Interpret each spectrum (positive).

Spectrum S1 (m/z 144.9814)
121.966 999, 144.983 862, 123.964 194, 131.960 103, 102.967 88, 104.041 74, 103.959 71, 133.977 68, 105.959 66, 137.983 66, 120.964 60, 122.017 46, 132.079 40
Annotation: Likely inorganic or metal-containing ion. Eluted at 648 s.

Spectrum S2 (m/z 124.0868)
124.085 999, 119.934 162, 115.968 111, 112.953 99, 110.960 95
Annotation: Ion C6H10N3+, likely [M+H]+ of C6H9N3; structure open. Eluted at 651 s.

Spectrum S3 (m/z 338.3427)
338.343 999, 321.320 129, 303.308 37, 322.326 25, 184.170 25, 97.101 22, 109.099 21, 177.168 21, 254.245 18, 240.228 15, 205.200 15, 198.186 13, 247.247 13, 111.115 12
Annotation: Best ion formula, uncertain: C22H44NO+. Eluted at 685 s.

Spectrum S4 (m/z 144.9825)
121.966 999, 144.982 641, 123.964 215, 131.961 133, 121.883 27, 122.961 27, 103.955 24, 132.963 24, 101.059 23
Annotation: Likely inorganic or metal-containing ion. Eluted at 692 s.

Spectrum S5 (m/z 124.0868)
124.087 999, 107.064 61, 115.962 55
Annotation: Best ion formula, uncertain: C6H10N3+. This scan alone may not settle the call. Eluted at 698 s.

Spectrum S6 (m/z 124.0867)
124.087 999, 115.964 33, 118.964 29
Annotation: Best ion formula, uncertain: C6H10N3+. This scan alone may not settle the call. Eluted at 730 s.

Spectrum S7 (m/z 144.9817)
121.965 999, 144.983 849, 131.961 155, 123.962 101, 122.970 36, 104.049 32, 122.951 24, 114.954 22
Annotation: Likely inorganic or metal-containing ion. Eluted at 740 s.

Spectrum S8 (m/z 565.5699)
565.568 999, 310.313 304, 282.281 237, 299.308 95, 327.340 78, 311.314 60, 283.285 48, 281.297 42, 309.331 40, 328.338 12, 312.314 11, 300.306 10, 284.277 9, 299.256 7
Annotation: The ion is C36H73N2O2+. This scan alone may not settle the call. Eluted at 790 s.

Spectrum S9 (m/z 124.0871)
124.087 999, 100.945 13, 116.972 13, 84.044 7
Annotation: The ion is C6H10N3+. This scan alone may not settle the call. Eluted at 794 s.

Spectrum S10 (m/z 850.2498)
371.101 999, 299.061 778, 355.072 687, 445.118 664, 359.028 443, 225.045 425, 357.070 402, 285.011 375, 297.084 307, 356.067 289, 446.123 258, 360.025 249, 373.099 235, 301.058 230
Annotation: Likely siloxane background ion. This scan alone may not settle the call. Eluted at 803 s.

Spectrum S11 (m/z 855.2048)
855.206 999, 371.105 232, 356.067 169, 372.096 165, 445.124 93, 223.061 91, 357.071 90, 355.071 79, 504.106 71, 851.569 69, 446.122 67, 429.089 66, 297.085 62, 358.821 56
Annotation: Best ion formula, uncertain: C42H40NaO18+. This scan alone may not settle the call. Eluted at 804 s.
Annotated peaks: 855.206 C42H40NaO18+ precursor | 223.061 C11H11O5+

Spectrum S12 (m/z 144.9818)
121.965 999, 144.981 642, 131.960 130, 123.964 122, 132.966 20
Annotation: Likely inorganic or metal-containing ion. Eluted at 804 s.

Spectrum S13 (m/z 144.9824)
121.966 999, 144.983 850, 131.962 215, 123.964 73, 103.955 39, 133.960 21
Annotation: Likely inorganic or metal-containing ion. Eluted at 834 s.

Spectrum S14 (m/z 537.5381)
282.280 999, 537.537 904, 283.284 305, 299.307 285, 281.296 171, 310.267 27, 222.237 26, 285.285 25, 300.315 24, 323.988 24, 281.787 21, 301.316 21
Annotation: [M+H]+ of C34H68N2O2; a weak lead is N-[2-(hexadecanoylamino)ethyl]hexadecanamide, CCCCCCCCCCCCCCCC(=O)NCCNC(=O)CCCCCCCCCCCCCCC or something close to it. Likely class: Fatty Acyls. Eluted at 855 s.
Structure candidates for C34H68N2O2 [M+H]+, most likely first: N-[2-(hexadecanoylamino)ethyl]hexadecanamide, CCCCCCCCCCCCCCCC(=O)NCCNC(=O)CCCCCCCCCCCCCCC 0.66 | not listed 0.34
Annotated peaks: 537.537 C34H69N2O2+ precursor | 299.307 C18H39N2O+ | 282.280 C18H36NO+ | 281.296 C18H37N2+

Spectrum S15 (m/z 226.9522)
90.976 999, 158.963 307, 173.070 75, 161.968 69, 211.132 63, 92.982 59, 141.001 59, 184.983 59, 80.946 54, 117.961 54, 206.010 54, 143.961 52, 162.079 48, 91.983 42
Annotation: Likely salt cluster ion: C3HO4F3Na3+. This scan alone may not settle the call. Eluted at 868 s.

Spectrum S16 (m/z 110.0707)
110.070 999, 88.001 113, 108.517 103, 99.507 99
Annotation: Best ion formula, uncertain: C5H8N3+. This scan alone may not settle the call. Eluted at 871 s.

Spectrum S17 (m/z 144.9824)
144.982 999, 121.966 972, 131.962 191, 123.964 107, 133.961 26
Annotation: Likely inorganic or metal-containing ion. Eluted at 874 s.

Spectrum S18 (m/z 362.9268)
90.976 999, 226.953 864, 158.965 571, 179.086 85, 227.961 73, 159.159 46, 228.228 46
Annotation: Likely inorganic or metal-containing ion. Eluted at 875 s.

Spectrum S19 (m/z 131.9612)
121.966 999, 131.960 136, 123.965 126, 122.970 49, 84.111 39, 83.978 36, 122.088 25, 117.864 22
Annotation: Likely inorganic or metal-containing ion. This scan alone may not settle the call. Eluted at 876 s.

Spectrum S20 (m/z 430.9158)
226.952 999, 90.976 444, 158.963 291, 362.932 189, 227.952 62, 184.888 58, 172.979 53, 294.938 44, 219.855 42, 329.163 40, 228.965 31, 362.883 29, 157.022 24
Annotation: Likely inorganic or metal-containing ion. Eluted at 876 s.

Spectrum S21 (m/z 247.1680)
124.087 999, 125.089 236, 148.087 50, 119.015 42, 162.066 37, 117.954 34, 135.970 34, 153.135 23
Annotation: Best ion formula, uncertain: C16H23O2+. Eluted at 878 s.

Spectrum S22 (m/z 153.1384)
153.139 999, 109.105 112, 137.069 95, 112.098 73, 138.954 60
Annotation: Best ion formula, uncertain: C9H17N2+. Eluted at 878 s.

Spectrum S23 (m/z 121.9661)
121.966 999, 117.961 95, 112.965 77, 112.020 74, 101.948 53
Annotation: Likely inorganic or metal-containing ion. This scan alone may not settle the call. Eluted at 879 s.

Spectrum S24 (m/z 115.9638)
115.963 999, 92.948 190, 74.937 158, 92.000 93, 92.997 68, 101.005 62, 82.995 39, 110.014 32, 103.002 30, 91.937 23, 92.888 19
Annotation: Likely inorganic or metal-containing ion. This scan alone may not settle the call. Eluted at 881 s.

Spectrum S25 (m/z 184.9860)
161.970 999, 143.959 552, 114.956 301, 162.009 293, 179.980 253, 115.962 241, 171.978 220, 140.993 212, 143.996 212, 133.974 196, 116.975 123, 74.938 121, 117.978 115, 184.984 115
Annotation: Likely inorganic or metal-containing ion. This scan alone may not settle the call. Eluted at 882 s.

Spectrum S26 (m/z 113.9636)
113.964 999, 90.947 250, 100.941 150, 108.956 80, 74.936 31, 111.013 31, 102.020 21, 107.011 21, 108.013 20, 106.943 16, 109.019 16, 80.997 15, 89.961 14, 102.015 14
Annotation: Likely inorganic or metal-containing ion. Eluted at 884 s.

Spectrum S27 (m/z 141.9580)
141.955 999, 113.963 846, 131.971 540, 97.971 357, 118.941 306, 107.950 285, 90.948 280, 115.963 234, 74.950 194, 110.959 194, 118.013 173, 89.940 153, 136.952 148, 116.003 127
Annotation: Likely inorganic or metal-containing ion. This scan alone may not settle the call. Eluted at 886 s.

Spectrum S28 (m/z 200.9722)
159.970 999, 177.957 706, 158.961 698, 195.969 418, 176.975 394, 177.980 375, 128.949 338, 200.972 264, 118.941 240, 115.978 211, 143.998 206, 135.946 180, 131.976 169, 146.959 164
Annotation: Likely inorganic or metal-containing ion. Eluted at 890 s.

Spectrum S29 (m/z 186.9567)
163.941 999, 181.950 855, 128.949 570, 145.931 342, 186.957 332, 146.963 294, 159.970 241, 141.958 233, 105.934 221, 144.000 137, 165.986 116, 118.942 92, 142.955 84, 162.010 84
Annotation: Likely inorganic or metal-containing ion. Eluted at 891 s.

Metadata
Organism: Citrus medica
Acquired on: maXis 4G
Strain: Citron
Material: leaf
Extract: ethanol
Data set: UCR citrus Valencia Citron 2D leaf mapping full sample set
